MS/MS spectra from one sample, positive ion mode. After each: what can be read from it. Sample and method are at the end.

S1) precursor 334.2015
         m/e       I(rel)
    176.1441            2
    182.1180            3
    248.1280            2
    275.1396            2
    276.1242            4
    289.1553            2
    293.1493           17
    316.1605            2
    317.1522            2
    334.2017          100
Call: Ion formula probably C19H28NO4+. A better scan would help confirm this. RT 3.5 min.

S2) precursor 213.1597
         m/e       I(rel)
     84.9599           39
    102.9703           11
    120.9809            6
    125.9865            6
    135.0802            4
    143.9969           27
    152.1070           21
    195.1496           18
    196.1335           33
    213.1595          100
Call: Composition C11H21N2O2+; not identified further. RT 3.3 min.

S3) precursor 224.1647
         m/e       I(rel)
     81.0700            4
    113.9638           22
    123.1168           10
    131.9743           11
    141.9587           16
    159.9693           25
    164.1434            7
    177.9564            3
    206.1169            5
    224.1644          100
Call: Ion formula probably C13H22NO2+. May be an in-source fragment. RT 3.5 min.

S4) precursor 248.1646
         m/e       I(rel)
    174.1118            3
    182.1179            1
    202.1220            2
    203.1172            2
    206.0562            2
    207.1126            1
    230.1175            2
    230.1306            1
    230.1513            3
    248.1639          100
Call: Composition C15H22NO2+; not identified further. RT 3.2 min.

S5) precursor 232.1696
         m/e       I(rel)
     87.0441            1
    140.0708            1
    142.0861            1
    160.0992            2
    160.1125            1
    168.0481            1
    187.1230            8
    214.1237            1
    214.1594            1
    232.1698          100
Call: Ion formula probably C15H22NO+. A better scan would help confirm this. RT 3.2 min.

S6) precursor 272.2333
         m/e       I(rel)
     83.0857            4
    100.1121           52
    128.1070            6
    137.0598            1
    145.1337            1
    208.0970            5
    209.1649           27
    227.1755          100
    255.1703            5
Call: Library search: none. Formula candidates: C14H30N3O2+ (score 0.81, explains 86%). The first would be C14H29N3O2 as [M+H]+. Assuming C14H30N3O2+: main product ions: 227.1755 C12H23N2O2+, 209.1649 C12H21N2O+, 128.1070 C7H14NO+, 100.1121 C6H14N+. Precursor loses C2H7N to 227.1755. RT 3.1 min.

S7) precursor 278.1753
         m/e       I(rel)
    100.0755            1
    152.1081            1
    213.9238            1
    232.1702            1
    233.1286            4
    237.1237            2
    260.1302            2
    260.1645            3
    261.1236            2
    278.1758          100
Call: Composition C16H24NO3+; not identified further. RT 3.3 min.

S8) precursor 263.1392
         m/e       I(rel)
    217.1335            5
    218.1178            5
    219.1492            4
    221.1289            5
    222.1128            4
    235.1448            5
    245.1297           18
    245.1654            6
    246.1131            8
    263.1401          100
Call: Composition C14H19N2O3+; not identified further. Confidence 0.99. RT 3.5 min.
Peaks:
217.1335: C13H17N2O+
218.1178: C13H16NO2+
219.1492: C13H19N2O+
221.1289: C12H17N2O2+
222.1128: C12H16NO3+
235.1448: C13H19N2O2+
246.1131: C14H16NO3+
263.1401: C14H19N2O3+ (precursor)

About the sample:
Source given for the study: environmental samples
Instrument: Q Exactive
This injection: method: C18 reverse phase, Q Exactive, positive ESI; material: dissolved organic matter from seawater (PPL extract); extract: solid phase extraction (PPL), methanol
Dataset: Lab ETNP 2017 and 2018
Accession: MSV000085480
